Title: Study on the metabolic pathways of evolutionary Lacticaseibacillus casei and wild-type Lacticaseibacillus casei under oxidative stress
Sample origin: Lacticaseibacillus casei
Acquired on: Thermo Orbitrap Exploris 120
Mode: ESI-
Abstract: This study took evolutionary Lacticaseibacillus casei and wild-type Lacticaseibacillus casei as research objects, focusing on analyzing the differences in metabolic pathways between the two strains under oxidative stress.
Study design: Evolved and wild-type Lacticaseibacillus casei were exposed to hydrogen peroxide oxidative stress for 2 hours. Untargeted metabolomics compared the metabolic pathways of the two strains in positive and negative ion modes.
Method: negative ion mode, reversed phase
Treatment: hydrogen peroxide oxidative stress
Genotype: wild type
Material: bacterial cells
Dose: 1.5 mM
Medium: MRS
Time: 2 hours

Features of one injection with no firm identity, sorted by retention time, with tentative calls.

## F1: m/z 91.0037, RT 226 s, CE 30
44.9982;9999 <CHO2- loss of CH2O2>
Annotation: Composition C2H3O4-; not identified further. This scan alone may not settle the call. Confidence 0.96.

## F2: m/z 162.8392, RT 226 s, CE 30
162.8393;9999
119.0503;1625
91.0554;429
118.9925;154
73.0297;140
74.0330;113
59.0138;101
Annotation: Unknown.

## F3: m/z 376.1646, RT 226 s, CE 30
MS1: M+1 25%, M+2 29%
340.1878;9999 <C16H26N3O5- loss of HCl>
130.0875;3554 <C6H12NO2->
116.0718;1839 <C5H10NO2->
223.1086;1748 <C11H15N2O3- loss of C5H12ClNO2>
164.0720;1379 <C9H10NO2->
228.1715;1057 <C11H22N3O2- loss of C5H5ClO3>
296.1985;861 <C15H26N3O3- loss of CHClO2>
209.0941;799
332.2358;591
315.2089;420
226.9614;406
Annotation: Best ion formula, uncertain: C16H27ClN3O5-. Confidence 0.67.
Candidates for C16H27N3O5 [M+Cl]-, with the chance of each: CCC(C)C(NC(=O)C1CCC(=O)N1)C(=O)NC(C(=O)O)C(C)C (in silico): 0.10; CC(C)CC(NC(=O)C1CCC(=O)N1)C(=O)NC(C(=O)O)C(C)C (in silico): 0.03; not listed: 0.87

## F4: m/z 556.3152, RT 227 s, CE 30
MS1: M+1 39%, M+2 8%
556.3141;9999 <precursor>
197.1297;1399 <C10H17N2O2->
314.1881;1305 <C18H24N3O2->
365.2546;1016
217.1346;965 <C13H17N2O->
512.3274;953
358.1781;900 <C19H24N3O4- loss of C10H18N2O2>
261.1249;859 <C14H17N2O3->
147.0453;700 <C9H7O2->
297.1571;687 <C13H21N4O4->
294.1824;659 <C15H24N3O3->
164.0716;576 <C9H10NO2->
115.0874;520 <C5H11N2O->
152.1082;519 <C9H14NO->
193.0986;409 <C10H13N2O2->
508.2614;392
496.2786;322
210.0779;295
327.1679;251 <C14H23N4O5->
128.0355;250 <C5H6NO3->
268.2029;228 <C14H26N3O2->
526.2811;201 <C28H38N4O6-•>
538.2523;191
408.2639;185 <C22H36N2O5-•>
347.2446;184
214.1565;180 <C10H20N3O2->
167.1203;172
312.2314;163
Annotation: Likely CC(C)C(N)C(=O)NC(C(=O)N1CCCC1C(=O)N1CCCC1C(=O)NC(Cc1ccccc1)C(=O)O)C(C)C or a close isomer (C29H43N5O6, [M-H]-). Confidence 0.71.
Candidates for C29H43N5O6 [M-H]-, with the chance of each: CC(C)C(N)C(=O)NC(C(=O)N1CCCC1C(=O)N1CCCC1C(=O)NC(Cc1ccccc1)C(=O)O)C(C)C: 0.71; not listed: 0.29

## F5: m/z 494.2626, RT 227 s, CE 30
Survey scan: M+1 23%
213.1243;9999 <C10H17N2O3->
494.2606;9872 <precursor>
116.0719;7192 <C5H10NO2->
214.1280;7167
55.0302;6313 <C2H3N2->
127.0511;5825 <C5H7N2O2->
378.1844;4209
223.1093;4194 <C11H15N2O3->
240.1361;4074 <C11H18N3O3->
114.0558;3540 <C5H8NO2->
327.2115;3518
184.0735;3225 <C7H10N3O3->
224.1098;3071
326.2120;3015 <C21H28NO2- loss of C2H8N4O5>
226.9366;2871
270.1469;2759
451.2771;2575
376.1881;2411 <C19H26N3O5- loss of C4H10N2O2>
271.1494;2408
226.9606;2342
423.4282;2002
153.0680;1774 <C7H9N2O2->
171.9885;1632
208.9341;1570
219.9745;1562
Annotation: Ion C23H36N5O7-, likely [M-H]- of C23H37N5O7; structure open. This scan alone may not settle the call. Confidence 0.92.

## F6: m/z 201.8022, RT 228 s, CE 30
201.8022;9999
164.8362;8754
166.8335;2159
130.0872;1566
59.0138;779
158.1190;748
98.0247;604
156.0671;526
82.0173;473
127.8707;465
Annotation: Reads as inorganic or metal-containing ion. Confidence 0.80. The spectrum may be mixed.

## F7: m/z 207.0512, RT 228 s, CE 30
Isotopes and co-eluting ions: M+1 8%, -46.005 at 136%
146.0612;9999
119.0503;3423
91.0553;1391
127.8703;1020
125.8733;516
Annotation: Best ion formula, uncertain: C7H11O7-. Much of the strong signal is not assigned to this ion.

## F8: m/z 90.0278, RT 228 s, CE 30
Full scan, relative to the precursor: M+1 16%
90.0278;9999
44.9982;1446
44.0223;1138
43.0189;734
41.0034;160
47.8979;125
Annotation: Composition C3H5O3-; not identified further. What was isolated is the M+1 isotope of that ion. Confidence 0.98.

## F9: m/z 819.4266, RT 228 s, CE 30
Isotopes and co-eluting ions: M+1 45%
581.3571;9999
580.3548;9750
579.3519;3701 <C28H47N6O7->
803.4213;3061
128.0354;1677 <C5H6NO3->
239.0672;856 <C10H11N2O5->
749.4086;735 <C36H57N6O11- loss of C2H2N2O>
802.4180;720
213.1237;706 <C10H17N2O3->
240.0697;453
353.1459;427
692.3884;421 <C34H54N5O10- loss of C4H5N3O2>
Annotation: Ion C38H59N8O12-, likely [M-H]- of C38H60N8O12; structure open. This scan alone may not settle the call. Confidence 0.83.

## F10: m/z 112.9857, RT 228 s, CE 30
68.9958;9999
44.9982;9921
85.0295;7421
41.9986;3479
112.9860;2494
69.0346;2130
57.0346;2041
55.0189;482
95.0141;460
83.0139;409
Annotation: Tentatively Trifluoroacetic acid, O=C(O)C(F)(F)F (C2HF3O2, [M-H]-). Much of the strong signal is not assigned to this ion. The spectrum may be mixed.

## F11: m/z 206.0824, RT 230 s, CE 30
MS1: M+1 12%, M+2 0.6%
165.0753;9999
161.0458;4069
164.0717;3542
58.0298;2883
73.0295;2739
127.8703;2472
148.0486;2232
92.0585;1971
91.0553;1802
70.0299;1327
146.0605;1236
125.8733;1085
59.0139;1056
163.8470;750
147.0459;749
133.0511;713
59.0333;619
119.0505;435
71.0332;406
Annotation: Composition C11H12NO3-; not identified further. Much of the strong signal is not assigned to this ion.

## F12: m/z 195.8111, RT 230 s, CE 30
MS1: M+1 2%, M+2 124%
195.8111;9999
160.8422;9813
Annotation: Reads as inorganic or metal-containing ion. Confidence 0.80.

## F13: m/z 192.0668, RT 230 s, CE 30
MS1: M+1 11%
192.0668;9999 <precursor>
91.0554;9599 <C7H7- loss of C3H3NO3>
147.0451;4707 <C9H7O2- loss of CH3NO>
112.0121;4213
148.0771;1714 <C9H10NO- loss of CO2>
111.0089;1377 <C5H3O3- loss of C5H7N>
86.0331;1107
85.0296;1097 <C4H5O2- loss of C6H5NO>
87.0091;1051 <C3H3O3- loss of C7H7N>
102.9339;984
145.8620;835
44.9983;790 <CHO2- loss of C9H9NO>
88.0124;788
130.0224;535
Annotation: Tentatively N-Formyl-phenylalanine, O=CNC(Cc1ccccc1)C(=O)O (C10H11NO3, [M-H]-). Likely class: Carboxylic acids and derivatives. Confidence 0.62.
Candidates for C10H11NO3 [M-H]-, with the chance of each: N-Formyl-phenylalanine, O=CNC(Cc1ccccc1)C(=O)O: 0.62; (1-formamido-2-phenylethyl) formate, O=CNC(Cc1ccccc1)OC=O: 0.07; not listed: 0.31

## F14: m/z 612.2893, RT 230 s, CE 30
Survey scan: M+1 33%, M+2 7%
128.0354;9999 <C5H6NO3->
129.0391;2978
241.1186;2190 <C11H17N2O4->
242.1226;1332
130.0400;996
243.1248;923 <C13H15N4O->
353.1554;581
372.1642;491
371.1673;422 <C13H27N2O10->
Annotation: Ion C27H42N5O11-, likely [M-H]- of C27H43N5O11; structure open. Confidence 0.86.

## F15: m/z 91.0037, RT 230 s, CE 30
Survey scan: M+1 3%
44.9982;9999 <CHO2- loss of CH2O2>
Annotation: Composition C2H3O4-; not identified further. This scan alone may not settle the call. Confidence 0.95.
